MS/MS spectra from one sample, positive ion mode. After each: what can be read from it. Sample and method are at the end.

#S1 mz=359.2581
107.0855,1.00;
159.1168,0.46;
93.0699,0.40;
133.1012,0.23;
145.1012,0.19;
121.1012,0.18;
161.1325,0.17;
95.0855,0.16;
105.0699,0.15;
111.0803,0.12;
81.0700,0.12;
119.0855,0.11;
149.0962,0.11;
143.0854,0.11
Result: Ion C23H35O3+, likely [M+H]+ of C23H34O3; structure open. Observed at 11.0 min.
Annotated peaks: 161.1325 C12H17+ | 159.1168 C12H15+ | 149.0962 C10H13O+ | 145.1012 C11H13+ | 143.0854 C11H11+ | 133.1012 C10H13+ | 121.1012 C9H13+ | 119.0855 C9H11+ | 111.0803 C7H11O+ | 107.0855 C8H11+ | 105.0699 C8H9+ | 95.0855 C7H11+ | 93.0699 C7H9+ | 81.0700 C6H9+

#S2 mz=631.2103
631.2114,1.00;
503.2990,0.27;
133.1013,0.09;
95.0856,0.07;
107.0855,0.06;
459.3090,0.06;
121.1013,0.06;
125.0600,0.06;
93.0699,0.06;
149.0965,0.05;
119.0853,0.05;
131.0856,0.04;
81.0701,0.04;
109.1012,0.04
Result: Fragments with one fitting formula: 149.0965 C10H13O+, 133.1013 C10H13+, 131.0856 C10H11+, 125.0600 C7H9O2+, 121.1013 C9H13+, 119.0853 C9H11+, 109.1012 C8H13+, 107.0855 C8H11+, 95.0856 C7H11+, 93.0699 C7H9+, 81.0701 C6H9+. Observed at 11.0 min.

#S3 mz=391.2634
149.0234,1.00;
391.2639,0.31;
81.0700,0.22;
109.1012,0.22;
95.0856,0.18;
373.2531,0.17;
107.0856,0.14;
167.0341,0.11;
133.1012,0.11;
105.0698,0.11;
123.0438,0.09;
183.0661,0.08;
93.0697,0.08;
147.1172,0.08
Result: Mass differences fit H2O to 373.2531. Fragments with one fitting formula: 147.1172 C11H15+, 133.1012 C10H13+, 123.0438 C7H7O2+, 109.1012 C8H13+, 107.0856 C8H11+, 105.0698 C8H9+, 95.0856 C7H11+, 93.0697 C7H9+, 81.0700 C6H9+. Observed at 11.1 min.

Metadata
Source given for the study: environmental samples
MS platform: Q Exactive
Preparation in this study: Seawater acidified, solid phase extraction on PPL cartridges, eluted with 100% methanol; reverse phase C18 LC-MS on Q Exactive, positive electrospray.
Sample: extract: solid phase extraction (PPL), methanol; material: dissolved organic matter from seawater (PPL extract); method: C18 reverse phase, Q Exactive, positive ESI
Data set: Lab ETNP 2017 and 2018
